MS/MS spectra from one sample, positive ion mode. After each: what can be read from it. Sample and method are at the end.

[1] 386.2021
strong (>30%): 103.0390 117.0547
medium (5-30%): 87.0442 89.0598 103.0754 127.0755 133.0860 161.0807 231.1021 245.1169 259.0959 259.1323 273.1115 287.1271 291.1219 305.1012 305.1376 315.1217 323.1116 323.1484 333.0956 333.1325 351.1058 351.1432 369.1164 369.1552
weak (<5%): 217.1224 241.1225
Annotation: Tentatively COC(=O)COCCOCCOCCOCCOCCOCC(=O)O or a related isomer (C15H28O10, [M+NH4]+). (p = 0.51). RT = 4.1 min.
Candidates for C15H28O10 [M+NH4]+, with the chance of each: COC(=O)COCCOCCOCCOCCOCCOCC(=O)O, p=0.25 | not listed, p=0.75
Annotated peaks: 161.0807 C7H13O4+ | 133.0860 C6H13O3+ | 127.0755 C7H11O2+ | 117.0547 C5H9O3+ | 103.0754 C5H11O2+ | 103.0390 C4H7O3+ | 89.0598 C4H9O2+ | 87.0442 C4H7O2+

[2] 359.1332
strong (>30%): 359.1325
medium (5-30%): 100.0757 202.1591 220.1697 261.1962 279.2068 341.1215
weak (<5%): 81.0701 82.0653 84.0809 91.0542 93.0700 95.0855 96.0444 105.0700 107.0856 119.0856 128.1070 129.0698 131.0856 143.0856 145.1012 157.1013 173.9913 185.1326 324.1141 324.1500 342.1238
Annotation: Low-mass fragments fit 157.1013 C12H13+, 145.1012 C11H13+, 143.0856 C11H11+, 131.0856 C10H11+, 129.0698 C10H9+, 128.1070 C7H14NO+, 119.0856 C9H11+, 107.0856 C8H11+, 105.0700 C8H9+, 100.0757 C5H10NO+, 96.0444 C5H6NO+, 95.0855 C7H11+, 93.0700 C7H9+, 91.0542 C7H7+, 84.0809 C5H10N+, 82.0653 C5H8N+, 81.0701 C6H9+. Often a marker: 91.0542 (benzyl or tropylium); isomers are possible. RT = 4.2 min

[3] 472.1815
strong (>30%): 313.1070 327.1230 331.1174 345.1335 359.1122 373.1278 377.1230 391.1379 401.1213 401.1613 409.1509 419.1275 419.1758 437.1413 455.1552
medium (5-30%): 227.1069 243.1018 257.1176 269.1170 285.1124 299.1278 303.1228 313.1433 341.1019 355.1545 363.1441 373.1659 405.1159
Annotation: Likely formula C21H26O11 ([M+NH4]+, ion C21H30NO11+). (p = 0.98). RT = 4.2 min.
Annotated peaks: 455.1552 C21H27O11+ | 391.1379 C20H23O8+ | 377.1230 C19H21O8+ | 373.1278 C20H21O7+ | 363.1441 C19H23O7+ | 359.1122 C19H19O7+ | 345.1335 C19H21O6+ | 341.1019 C19H17O6+ | 331.1174 C18H19O6+ | 327.1230 C19H19O5+ | 313.1433 C19H21O4+ | 313.1070 C18H17O5+ | 303.1228 C17H19O5+ | 299.1278 C18H19O4+ | 257.1176 C16H17O3+ | 243.1018 C15H15O3+ | 227.1069 C15H15O2+

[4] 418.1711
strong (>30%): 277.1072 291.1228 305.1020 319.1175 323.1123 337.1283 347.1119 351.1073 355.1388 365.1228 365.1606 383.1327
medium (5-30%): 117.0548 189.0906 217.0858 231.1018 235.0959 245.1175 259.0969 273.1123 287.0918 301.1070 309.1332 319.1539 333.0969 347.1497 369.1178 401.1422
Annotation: Likely formula C18H24O10 ([M+NH4]+, ion C18H28NO10+). (p = 0.95). RT = 4.2 min.
Annotated peaks: 369.1178 C17H21O9+ | 365.1228 C18H21O8+ | 355.1388 C17H23O8+ | 351.1073 C17H19O8+ | 347.1119 C18H19O7+ | 337.1283 C17H21O7+ | 333.0969 C17H17O7+ | 323.1123 C16H19O7+ | 319.1175 C17H19O6+ | 309.1332 C16H21O6+ | 305.1020 C16H17O6+ | 301.1070 C17H17O5+ | 291.1228 C16H19O5+ | 287.0918 C16H15O5+ | 277.1072 C15H17O5+ | 273.1123 C16H17O4+ | 259.0969 C15H15O4+ | 245.1175 C15H17O3+ | 235.0959 C13H15O4+ | 217.0858 C13H13O3+ | 189.0906 C12H13O2+ | 117.0548 C5H9O3+

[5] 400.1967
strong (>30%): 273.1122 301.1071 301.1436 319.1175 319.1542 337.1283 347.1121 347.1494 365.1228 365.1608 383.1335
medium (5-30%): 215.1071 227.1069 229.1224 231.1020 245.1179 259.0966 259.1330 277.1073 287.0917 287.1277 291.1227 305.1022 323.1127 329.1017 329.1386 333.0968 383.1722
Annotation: Likely formula C19H26O8 ([M+NH4]+, ion C19H30NO8+). (p = 0.96). RT = 4.2 min.
Annotated peaks: 365.1608 C19H25O7+ | 347.1494 C19H23O6+ | 337.1283 C17H21O7+ | 329.1386 C19H21O5+ | 323.1127 C16H19O7+ | 319.1542 C18H23O5+ | 319.1175 C17H19O6+ | 305.1022 C16H17O6+ | 301.1436 C18H21O4+ | 301.1071 C17H17O5+ | 291.1227 C16H19O5+ | 287.1277 C17H19O4+ | 287.0917 C16H15O5+ | 273.1122 C16H17O4+ | 259.1330 C16H19O3+ | 215.1071 C14H15O2+

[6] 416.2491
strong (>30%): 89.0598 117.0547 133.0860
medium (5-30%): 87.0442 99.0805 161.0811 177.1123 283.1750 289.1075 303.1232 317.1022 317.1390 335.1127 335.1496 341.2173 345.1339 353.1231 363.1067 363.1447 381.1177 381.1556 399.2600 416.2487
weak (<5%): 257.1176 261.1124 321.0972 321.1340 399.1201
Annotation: Tentatively COC(=O)COCCOCCOCCOCCOCCOCCOCCO or a related isomer (C17H34O10, [M+NH4]+). Likely class: Carboxylic acids and derivatives. (p = 0.52). RT = 4.2 min.
Candidates for C17H34O10 [M+NH4]+, with the chance of each: COC(=O)COCCOCCOCCOCCOCCOCCOCCO, p=0.38 | not listed, p=0.62
Annotated peaks: 416.2487 C17H38NO10+ (precursor) | 341.2173 C15H33O8+ | 283.1750 C12H27O7+ | 177.1123 C8H17O4+ | 161.0811 C7H13O4+ | 133.0860 C6H13O3+ | 117.0547 C5H9O3+ | 99.0805 C6H11O+ | 89.0598 C4H9O2+ | 87.0442 C4H7O2+

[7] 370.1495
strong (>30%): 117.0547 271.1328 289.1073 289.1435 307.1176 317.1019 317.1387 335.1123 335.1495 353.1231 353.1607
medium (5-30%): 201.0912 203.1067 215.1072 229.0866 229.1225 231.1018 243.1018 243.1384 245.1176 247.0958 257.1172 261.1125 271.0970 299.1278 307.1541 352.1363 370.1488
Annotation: Likely formula C17H20O8 ([M+NH4]+, ion C17H24NO8+). (p = 0.87). RT = 4.3 min.
Annotated peaks: 370.1488 C17H24NO8+ (precursor) | 353.1231 C17H21O8+ | 335.1123 C17H19O7+ | 317.1019 C17H17O6+ | 307.1176 C16H19O6+ | 289.1073 C16H17O5+ | 271.0970 C16H15O4+ | 261.1125 C15H17O4+ | 257.1172 C16H17O3+ | 247.0958 C14H15O4+ | 245.1176 C15H17O3+ | 243.1384 C16H19O2+ | 243.1018 C15H15O3+ | 231.1018 C14H15O3+ | 229.1225 C15H17O2+ | 229.0866 C14H13O3+ | 215.1072 C14H15O2+ | 203.1067 C13H15O2+ | 201.0912 C13H13O2+ | 117.0547 C5H9O3+

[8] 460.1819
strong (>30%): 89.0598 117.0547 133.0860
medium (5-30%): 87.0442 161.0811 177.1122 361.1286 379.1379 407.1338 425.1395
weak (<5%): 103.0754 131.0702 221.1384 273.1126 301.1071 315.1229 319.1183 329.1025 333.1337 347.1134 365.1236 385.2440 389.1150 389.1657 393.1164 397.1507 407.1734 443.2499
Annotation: Likely formula C20H26O11 ([M+NH4]+, ion C20H30NO11+). A better scan would help confirm this. (p = 0.91). RT = 4.4 min.
Annotated peaks: 407.1338 C20H23O9+ | 379.1379 C19H23O8+ | 365.1236 C18H21O8+ | 361.1286 C19H21O7+ | 347.1134 C18H19O7+ | 319.1183 C17H19O6+ | 177.1122 C8H17O4+ | 161.0811 C7H13O4+ | 133.0860 C6H13O3+ | 117.0547 C5H9O3+ | 89.0598 C4H9O2+ | 87.0442 C4H7O2+

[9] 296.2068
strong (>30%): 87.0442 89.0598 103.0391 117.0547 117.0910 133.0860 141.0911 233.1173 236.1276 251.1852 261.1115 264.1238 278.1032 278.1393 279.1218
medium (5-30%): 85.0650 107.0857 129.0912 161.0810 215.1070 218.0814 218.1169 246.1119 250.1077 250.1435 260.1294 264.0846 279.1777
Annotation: Likely formula C13H26O6 ([M+NH4]+, ion C13H30NO6+). RT = 4.5 min

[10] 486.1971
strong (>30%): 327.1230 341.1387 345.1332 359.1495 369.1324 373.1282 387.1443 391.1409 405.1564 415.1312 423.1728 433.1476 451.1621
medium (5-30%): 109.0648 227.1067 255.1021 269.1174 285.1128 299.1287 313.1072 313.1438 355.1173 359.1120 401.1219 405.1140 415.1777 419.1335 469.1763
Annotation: Ion formula C22H32NO11+; adduct and structure open. (p = 1.00). RT = 4.5 min.
Annotated peaks: 423.1728 C17H29NO11+• | 419.1335 C21H23O9+ | 387.1443 C21H23O7+ | 373.1282 C20H21O7+ | 359.1495 C20H23O6+ | 359.1120 C19H19O7+ | 355.1173 C20H19O6+ | 345.1332 C19H21O6+ | 341.1387 C20H21O5+ | 327.1230 C19H19O5+ | 313.1438 C19H21O4+ | 255.1021 C16H15O3+ | 227.1067 C15H15O2+ | 109.0648 C7H9O+

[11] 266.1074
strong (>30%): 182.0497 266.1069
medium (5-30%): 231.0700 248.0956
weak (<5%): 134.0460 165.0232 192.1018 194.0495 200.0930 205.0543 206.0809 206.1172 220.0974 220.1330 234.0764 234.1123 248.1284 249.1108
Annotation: [M+H]+ of C11H15N5OS, probably CSc1nc(NCC=C(C)CO)c2[nH]cnc2n1. Likely class: Imidazopyrimidines. (p = 0.80). RT = 4.5 min.
Candidates for C11H15N5OS [M+H]+, with the chance of each: CSc1nc(NCC=C(C)CO)c2[nH]cnc2n1, p=0.80 | not listed, p=0.20
Annotated peaks: 266.1069 C11H16N5OS+ (precursor) | 231.0700 C11H11N4S+ | 182.0497 C6H8N5S+

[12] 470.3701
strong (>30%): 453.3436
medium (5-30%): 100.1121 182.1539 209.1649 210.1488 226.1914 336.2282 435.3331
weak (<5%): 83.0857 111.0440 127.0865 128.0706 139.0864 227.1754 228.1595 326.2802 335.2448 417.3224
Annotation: Tentatively O=C1CCCCC(=O)NCCCCCCNC(=O)CCCCC(=O)NCCCCCCN1 (C24H44N4O4, [M+NH4]+). Likely class: Lactams. (p = 0.68). RT = 4.5 min.
Candidates for C24H44N4O4 [M+NH4]+, with the chance of each: O=C1CCCCC(=O)NCCCCCCNC(=O)CCCCC(=O)NCCCCCCN1, p=0.68 | not listed, p=0.32
Annotated peaks: 453.3436 C24H45N4O4+ | 435.3331 C24H43N4O3+ | 326.2802 C18H36N3O2+ | 226.1914 C12H24N3O+ | 210.1488 C12H20NO2+ | 209.1649 C12H21N2O+ | 182.1539 C11H20NO+ | 100.1121 C6H14N+

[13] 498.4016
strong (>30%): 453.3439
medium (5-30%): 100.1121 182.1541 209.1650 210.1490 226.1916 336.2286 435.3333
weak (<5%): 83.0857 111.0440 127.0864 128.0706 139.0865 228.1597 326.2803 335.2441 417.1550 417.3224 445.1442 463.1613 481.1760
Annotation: Precursor loses C2H7N to 453.3439. Low-mass fragments fit 100.1121 C6H14N+. RT = 4.5 min

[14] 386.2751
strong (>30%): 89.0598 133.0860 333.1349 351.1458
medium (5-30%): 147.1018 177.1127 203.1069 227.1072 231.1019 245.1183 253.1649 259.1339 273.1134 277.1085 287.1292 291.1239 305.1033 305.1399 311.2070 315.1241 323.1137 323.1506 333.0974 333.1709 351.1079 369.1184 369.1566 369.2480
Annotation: Likely formula C17H36O8 ([M+NH4]+, ion C17H40NO8+). Some main peaks are unassigned, so the spectrum may be mixed. RT = 4.5 min

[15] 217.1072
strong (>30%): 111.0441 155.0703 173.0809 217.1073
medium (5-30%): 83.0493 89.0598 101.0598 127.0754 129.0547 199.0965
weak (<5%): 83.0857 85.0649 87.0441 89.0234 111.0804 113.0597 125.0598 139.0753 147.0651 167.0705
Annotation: Tentatively Lactone G (AA-DEG), O=C1CCCCC(=O)OCCOCCO1 (C10H16O5, [M+H]+). (p = 0.62). RT = 4.6 min.
Candidates for C10H16O5 [M+H]+, with the chance of each: Lactone G (AA-DEG), O=C1CCCCC(=O)OCCOCCO1, p=0.62 | not listed, p=0.38
Annotated peaks: 217.1073 C10H17O5+ (precursor) | 199.0965 C10H15O4+ | 173.0809 C8H13O4+ | 155.0703 C8H11O3+ | 129.0547 C6H9O3+ | 127.0754 C7H11O2+ | 111.0441 C6H7O2+ | 101.0598 C5H9O2+ | 89.0598 C4H9O2+ | 83.0493 C5H7O+

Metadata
Source given for the study: Ocean Environmental Samples
MS platform: Q Exactive
Method: Q Exactive
Project: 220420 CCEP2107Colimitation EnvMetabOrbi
